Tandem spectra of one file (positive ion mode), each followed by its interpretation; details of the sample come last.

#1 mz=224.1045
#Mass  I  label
224.1046  1000  precursor
178.0981  674  C9H12N3O+ loss of CH2O2
120.0815  157  C8H10N+
179.1014  75
84.0812  73  C5H10N+
206.1406  61
129.1042  61
86.0974  51
150.1040  50
122.0978  37
181.1478  33
159.0961  30
130.0654  27  C9H8N+ loss of CH6N2O3
Assignment: Ion formula probably C10H14N3O3+. Confidence 0.58. Observed at 0.9 min.
Chance of each structure for C10H13N3O3 [M+H]+: 2-(but-2-enoylamino)-3-(1H-imidazol-5-yl)propanoic acid, CC=CC(=O)NC(Cc1cnc[nH]1)C(=O)O (in silico) (12%); none of these (88%)

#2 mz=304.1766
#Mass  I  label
152.0575  1000  C5H6N5O+
84.0815  778  C5H10N+
136.0633  750  C7H8N2O+•
129.1036  468
110.0721  397  C5H8N3+
86.0978  374
135.0312  233  C5H3N4O+
97.0286  196  C5H5O2+
167.0939  156  C7H11N4O+
122.0711  145  C6H8N3+
195.0879  111  C8H11N4O2+
84.0451  104  C4H6NO+
178.0623  81  C8H8N3O2+
153.0439  73
302.2071  70
301.2038  69
95.0610  67  C5H7N2+
269.8352  64
285.1690  63
119.0367  62
130.1037  56
120.0822  53
76.0398  52  C2H6NO2+
304.1724  51
126.0945  48
189.1259  47
250.8259  47
215.1420  44
Assignment: Ion formula probably C15H22N5O2+. This spectrum alone may not be enough to confirm it. Confidence 0.55. Observed at 0.9 min.
Chance of each structure for C15H21N5O2 [M+H]+: N=C(N)NCCCC1NC(=O)C(Cc2ccccc2)NC1=O (27%); none of these (73%)

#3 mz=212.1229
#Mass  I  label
120.0814  1000  C8H10N+ loss of C2H8N2S
86.0970  223  C5H12N+
129.1015  211
84.0821  167
112.0858  164
121.0845  130
175.1191  117
113.0872  71
130.1004  68
156.0795  68
179.1048  63
130.0667  61
114.0920  59
85.0391  55
186.1227  55
115.0874  53
146.0645  51
103.0532  50
136.0845  50
127.0891  48
111.0931  47
155.0851  46
110.0681  46
191.1198  45
196.0955  44
93.0723  42
166.0849  42
Assignment: Ion C10H18N3S+, likely [M+H]+ of C10H17N3S; structure open. A better scan would help confirm this. Confidence 0.77. Observed at 0.9 min.
Chance of each structure for C10H17N3S [M+H]+: Pramipexole, CCCNC1CCc2nc(N)sc2C1 (16%); none of these (84%)

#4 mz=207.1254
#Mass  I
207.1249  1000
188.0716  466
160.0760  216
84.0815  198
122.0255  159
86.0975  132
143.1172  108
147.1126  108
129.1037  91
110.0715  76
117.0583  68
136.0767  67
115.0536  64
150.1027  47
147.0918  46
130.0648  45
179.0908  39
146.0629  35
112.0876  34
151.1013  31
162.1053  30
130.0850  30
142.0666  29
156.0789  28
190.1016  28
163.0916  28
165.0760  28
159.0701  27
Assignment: Fragments with one fitting formula: 147.0918 C9H11N2+, 136.0767 C8H10NO+, 130.0648 C9H8N+, 86.0975 C5H12N+, 84.0815 C5H10N+. Commonly read as 86.0975 (leucine or isoleucine immonium), 84.0815 (lysine or pipecolate immonium), though other structures fit. No confident formula. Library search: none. Observed at 0.9 min.

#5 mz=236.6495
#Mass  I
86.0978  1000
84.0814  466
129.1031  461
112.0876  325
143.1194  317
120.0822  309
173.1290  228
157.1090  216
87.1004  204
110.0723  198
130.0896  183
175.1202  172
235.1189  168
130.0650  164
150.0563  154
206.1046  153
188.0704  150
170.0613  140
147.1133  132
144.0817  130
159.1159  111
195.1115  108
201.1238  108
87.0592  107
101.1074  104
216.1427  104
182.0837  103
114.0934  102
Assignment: No confident formula. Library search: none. Observed at 0.9 min.

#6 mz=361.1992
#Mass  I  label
361.1999  1000  precursor
129.1028  312  C6H13N2O+
86.0969  271  C5H12N+
84.0816  232  C5H10N+
359.2636  201
175.1195  167  C6H15N4O2+
112.0868  158  C5H10N3+
188.0724  87
199.1841  86
344.1721  84  C17H22N5O3+ loss of NH3
110.0723  67  C5H8N3+
136.0669  66
130.0652  53  C9H8N+
227.1761  53
157.1104  49
228.1722  48
130.0975  45  C5H12N3O+
116.0704  41  C5H10NO2+
120.0807  34  C8H10N+
101.1081  32  C5H13N2+
302.1512  32  C16H20N3O3+ loss of CH5N3
98.0604  32  C5H8NO+
243.1404  31
133.0609  29  C4H9N2O3+
84.0427  27
115.0865  26  C5H11N2O+
195.0969  25
159.0947  25
Assignment: Ion formula probably C17H25N6O3+. Confidence 0.51. Observed at 1.0 min.
Chance of each structure for C17H24N6O3 [M+H]+: N=C(N)NCCCC(N)C(=O)NC(Cc1c[nH]c2ccccc12)C(=O)O (43%); none of these (57%)

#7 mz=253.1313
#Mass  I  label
253.1318  1000  precursor
120.0806  319  C8H10N+
129.1030  247  C6H13N2O+
86.0966  241  C5H12N+
122.0977  240  C8H12N+
84.0811  236  C5H10N+
166.0853  180  C7H10N4O+•
236.1030  165  C11H14N3O3+ loss of NH3
110.0705  163  C5H8N3+
108.0449  105  C6H6NO+
136.0781  100
156.0808  90
112.0849  83
165.1045  82
195.1118  78
84.0449  77  C4H6NO+
208.1105  75
225.1334  74
164.1180  70  C9H14N3+ loss of C2H3NO3
80.0491  70  C5H6N+
137.0507  63
194.0772  63
132.0833  61
88.0405  60  C3H6NO2+
232.1407  59
97.0768  58  C5H9N2+
118.0649  58  C8H8N+
121.0844  56
Assignment: Ion formula probably C11H17N4O3+. A better scan would help confirm this. Confidence 0.52. Observed at 1.0 min.

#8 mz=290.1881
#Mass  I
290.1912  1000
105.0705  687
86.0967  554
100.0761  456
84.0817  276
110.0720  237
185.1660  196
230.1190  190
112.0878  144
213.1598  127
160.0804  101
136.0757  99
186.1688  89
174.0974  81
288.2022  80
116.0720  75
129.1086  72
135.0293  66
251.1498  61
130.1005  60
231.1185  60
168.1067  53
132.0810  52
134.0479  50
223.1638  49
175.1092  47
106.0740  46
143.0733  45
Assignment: Fragments with one fitting formula: 132.0810 C9H10N+, 105.0705 C8H9+, 86.0967 C5H12N+, 84.0817 C5H10N+. Commonly read as 86.0967 (leucine or isoleucine immonium), 84.0817 (lysine or pipecolate immonium), though other structures fit. Formula candidates: C14H29NO3P+, score 0.31; C16H24N3O2+, score 0.09. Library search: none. Observed at 1.0 min.

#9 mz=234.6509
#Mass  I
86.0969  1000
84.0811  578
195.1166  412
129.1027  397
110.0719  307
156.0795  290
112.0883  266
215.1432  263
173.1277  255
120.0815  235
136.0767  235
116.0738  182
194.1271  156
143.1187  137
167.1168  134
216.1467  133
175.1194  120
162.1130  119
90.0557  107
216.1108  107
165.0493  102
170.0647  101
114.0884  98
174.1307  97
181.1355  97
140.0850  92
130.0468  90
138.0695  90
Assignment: No confident formula. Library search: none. Observed at 1.0 min.

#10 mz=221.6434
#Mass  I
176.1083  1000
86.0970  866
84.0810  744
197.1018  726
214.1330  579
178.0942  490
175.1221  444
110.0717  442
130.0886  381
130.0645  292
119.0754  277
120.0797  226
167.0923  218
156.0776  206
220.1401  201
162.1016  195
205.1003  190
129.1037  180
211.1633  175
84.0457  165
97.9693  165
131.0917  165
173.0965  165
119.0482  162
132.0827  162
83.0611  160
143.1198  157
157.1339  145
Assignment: No confident formula. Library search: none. Observed at 1.0 min.

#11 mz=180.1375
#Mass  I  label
129.1031  1000
86.0971  835  C5H12N+ loss of C6H6O
84.0816  672  C5H10N+ loss of C6H8O
132.1044  137
130.1096  71
123.0422  62
101.0927  52
101.1089  51
Assignment: Ion formula probably C11H18NO+. This spectrum alone may not be enough to confirm it. Confidence 0.65. Observed at 1.0 min.

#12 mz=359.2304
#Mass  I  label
86.0969  1000  C5H12N+
129.1039  707
84.0813  648  C5H10N+
199.1831  349
227.1765  256  C12H23N2O2+
185.1659  184  C10H21N2O+
213.1603  133  C11H21N2O2+
246.1452  132  C10H20N3O4+
133.0615  130  C4H9N2O3+
110.0713  124  C5H8N3+
228.1723  124
200.1855  98
359.2317  65  precursor
183.1505  64  C10H19N2O+
130.1062  61
357.2120  56
247.1317  56
211.1500  55
85.0847  41
87.1002  41
Assignment: Tentatively Ile-Leu-Asn, CCC(C)C(N)C(=O)NC(CC(C)C)C(=O)NC(CC(N)=O)C(=O)O or a related isomer (C16H30N4O5, [M+H]+). Likely class: Polypeptides. Confidence 0.51. Observed at 1.0 min.
Chance of each structure for C16H30N4O5 [M+H]+: Ile-Leu-Asn, CCC(C)C(N)C(=O)NC(CC(C)C)C(=O)NC(CC(N)=O)C(=O)O (5%); Leu-Ile-Asn, CCC(C)C(NC(=O)C(N)CC(C)C)C(=O)NC(CC(N)=O)C(=O)O (4%); Leu-Leu-Asn, CC(C)CC(N)C(=O)NC(CC(C)C)C(=O)NC(CC(N)=O)C(=O)O (4%); Ile-Ile-Asn, CCC(C)C(N)C(=O)NC(C(=O)NC(CC(N)=O)C(=O)O)C(C)CC (3%); none of these (84%)

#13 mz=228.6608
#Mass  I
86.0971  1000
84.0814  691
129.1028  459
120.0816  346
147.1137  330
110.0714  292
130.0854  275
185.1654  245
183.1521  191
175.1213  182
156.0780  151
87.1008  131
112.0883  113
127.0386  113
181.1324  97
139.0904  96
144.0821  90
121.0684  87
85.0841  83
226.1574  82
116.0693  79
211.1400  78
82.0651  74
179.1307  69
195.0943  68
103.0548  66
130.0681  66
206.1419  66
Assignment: No confident formula. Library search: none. Observed at 1.1 min.

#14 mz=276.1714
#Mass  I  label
276.1692  1000  precursor
86.0968  998  C5H12N+
259.1434  854  C15H19N2O2+ loss of NH3
120.0816  811  C8H10N+
116.0702  743  C5H10NO2+
110.0715  731  C5H8N3+
84.0805  706  C5H10N+
84.0456  633
175.1171  524
91.0547  438  C7H7+
115.0873  361  C5H11N2O+
129.1051  333
136.0771  306
260.1513  292  C15H20N2O2+•
175.0893  291
130.0657  267  C9H8N+
156.0791  265
132.0816  224  C9H10N+
121.0827  213
231.1519  205
112.0861  195
216.1079  172
245.1398  162
270.1852  160
271.1552  148
131.0439  142
162.1012  135
183.0815  135  C13H11O+ loss of C2H11N3O
Assignment: Ion formula probably C15H22N3O2+. Confidence 0.89. Observed at 1.1 min.

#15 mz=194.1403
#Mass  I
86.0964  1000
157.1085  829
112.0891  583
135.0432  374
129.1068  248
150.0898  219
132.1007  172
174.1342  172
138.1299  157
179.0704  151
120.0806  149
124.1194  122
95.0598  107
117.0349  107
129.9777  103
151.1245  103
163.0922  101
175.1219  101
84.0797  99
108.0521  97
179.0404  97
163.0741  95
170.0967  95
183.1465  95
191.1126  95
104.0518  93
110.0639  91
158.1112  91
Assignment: Ion formula probably C8H20NO4+. A better scan would help confirm this. Observed at 1.1 min.

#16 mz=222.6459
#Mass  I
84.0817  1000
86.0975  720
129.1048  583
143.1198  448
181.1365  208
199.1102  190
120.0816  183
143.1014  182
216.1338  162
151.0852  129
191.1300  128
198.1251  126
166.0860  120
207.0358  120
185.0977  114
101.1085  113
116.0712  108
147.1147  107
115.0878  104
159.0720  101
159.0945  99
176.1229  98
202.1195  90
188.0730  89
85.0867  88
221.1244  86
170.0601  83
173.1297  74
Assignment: No confident formula. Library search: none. Observed at 1.1 min.

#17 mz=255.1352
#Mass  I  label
175.1241  1000  C11H15N2+ loss of CH4O4
86.0968  846  C5H12N+
148.1126  761  C10H14N+
84.0813  460  C5H10N+
159.0766  393  C6H11N2O3+ loss of C6H8O
129.1029  341  C6H13N2O+
173.0930  323  C7H13N2O3+ loss of C5H6O
234.1316  274
110.0727  265
237.1257  157
169.1043  151
176.1257  151
120.0807  136  C8H10N+
157.1116  117
176.1086  114
149.1168  114
228.1824  109
158.0955  106
132.0815  89  C9H10N+
219.1162  77
187.0711  76  C7H11N2O4+ loss of C5H8
242.1870  73
112.0858  67
178.0619  62
99.0571  59
136.0780  54
147.1112  54
141.0658  50  C6H9N2O2+
Assignment: Ion formula probably C12H19N2O4+. Confidence 0.77. Observed at 1.2 min.

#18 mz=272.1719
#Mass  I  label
272.1726  1000  precursor
84.0813  462  C5H10N+
129.1034  355  C6H13N2O+
86.0972  300  C5H12N+
110.0717  282  C5H8N3+
120.0811  260  C8H10N+
112.0881  132
115.0863  132  C5H11N2O+
84.0460  125
175.1194  105  C6H15N4O2+ loss of C5H7NO
158.0934  95  C6H12N3O2+
157.0989  94
116.0711  93  C5H10NO2+
199.1253  87
128.1083  74
232.1406  73  C8H18N5O3+ loss of C3H4
95.0630  70
100.0501  69  C3H6N3O+
140.0826  62  C6H10N3O+
136.0768  59  C8H10NO+
156.0769  59  C6H10N3O2+
114.0984  58
251.1633  56
215.1215  52
147.1128  48  C6H15N2O2+
139.0902  48
166.0834  48
121.0843  47
Assignment: Ion C11H22N5O3+, likely [M+H]+ of C11H21N5O3; structure open. Likely class: Carboxylic acids and derivatives. Confidence 0.82. Observed at 1.2 min.

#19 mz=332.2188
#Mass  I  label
185.1659  1000  C10H21N2O+
86.0969  863  C5H12N+
213.1605  391  C11H21N2O2+
84.0810  321  C5H10N+
129.1034  184  C6H13N2O+
110.0713  155  C5H8N3+
233.1493  105  C10H21N2O4+ loss of C5H9NO
87.1010  87
120.0654  78  C4H10NO3+
136.0759  77  C8H10NO+
102.0576  65
130.1003  61
115.0872  58  C5H11N2O+
127.0867  57  C6H11N2O+
330.2059  53
84.0446  53  C4H6NO+
183.1510  51
214.1632  50
324.1692  50
241.1297  49
175.1201  47
156.0753  43
Assignment: Ion C15H30N3O5+, likely [M+H]+ of C15H29N3O5; structure open. Confidence 0.81. Observed at 1.2 min.
Chance of each structure for C15H29N3O5 [M+H]+: Ile-Val-Thr, CCC(C)C(N)C(=O)NC(C(=O)NC(C(=O)O)C(C)O)C(C)C (17%); Leu-Val-Thr, CC(C)CC(N)C(=O)NC(C(=O)NC(C(=O)O)C(C)O)C(C)C (8%); Val-Ile-Thr, CCC(C)C(NC(=O)C(N)C(C)C)C(=O)NC(C(=O)O)C(C)O (5%); Val-Leu-Thr, CC(C)CC(NC(=O)C(N)C(C)C)C(=O)NC(C(=O)O)C(C)O (4%); none of these (66%)

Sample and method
Organism: Eggerthella lenta
MS platform: maXis
Preparation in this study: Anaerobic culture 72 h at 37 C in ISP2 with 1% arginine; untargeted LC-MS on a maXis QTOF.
Time: 72 h
Medium: ISP2 with 1% arginine
Strain: A2
Setting: anaerobic, 37 C
Method: maXis
Project: UCSF E lenta cultures of 30 isolates
